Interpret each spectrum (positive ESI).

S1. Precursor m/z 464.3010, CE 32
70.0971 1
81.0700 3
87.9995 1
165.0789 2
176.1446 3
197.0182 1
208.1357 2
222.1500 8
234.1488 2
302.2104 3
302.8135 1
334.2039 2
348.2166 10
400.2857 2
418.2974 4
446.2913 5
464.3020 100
Tentative composition C26H42NO6+. Estimated probability 0.51. RT 9.9 min.
Peaks: m/z 464.3020 C26H42NO6+ (precursor) | m/z 446.2913 C26H40NO5+ (loss of H2O) | m/z 400.2857 C25H38NO3+ (loss of CH2O2 + H2O) | m/z 348.2166 C20H30NO4+ | m/z 234.1488 C14H20NO2+ | m/z 222.1500 C13H20NO2+ | m/z 165.0789 C9H11NO2+• | m/z 81.0700 C6H9+

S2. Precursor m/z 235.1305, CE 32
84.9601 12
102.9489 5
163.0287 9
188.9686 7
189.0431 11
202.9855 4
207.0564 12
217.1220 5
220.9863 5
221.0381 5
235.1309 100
Ion formula C12H20NaO3+; adduct and structure open. Another ion of the same compound would help confirm this. RT 9.9 min.

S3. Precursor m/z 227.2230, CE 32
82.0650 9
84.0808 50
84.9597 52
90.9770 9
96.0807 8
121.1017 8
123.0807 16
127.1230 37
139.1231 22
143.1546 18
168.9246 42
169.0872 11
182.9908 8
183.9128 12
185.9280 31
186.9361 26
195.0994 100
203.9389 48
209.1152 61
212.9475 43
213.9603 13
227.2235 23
Tentative composition C12H27N4+. This spectrum alone may not be enough to confirm it. Some main peaks are unassigned, so the spectrum may be mixed. The spectrum may be mixed. RT 9.9 min.

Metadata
Sample origin: Homo sapiens
Instrument: Thermo Q Exactive HF-X Orbitrap
Clinical group: low semen quality
Birth outcome: Not-live birth
Material: seminal plasma
Run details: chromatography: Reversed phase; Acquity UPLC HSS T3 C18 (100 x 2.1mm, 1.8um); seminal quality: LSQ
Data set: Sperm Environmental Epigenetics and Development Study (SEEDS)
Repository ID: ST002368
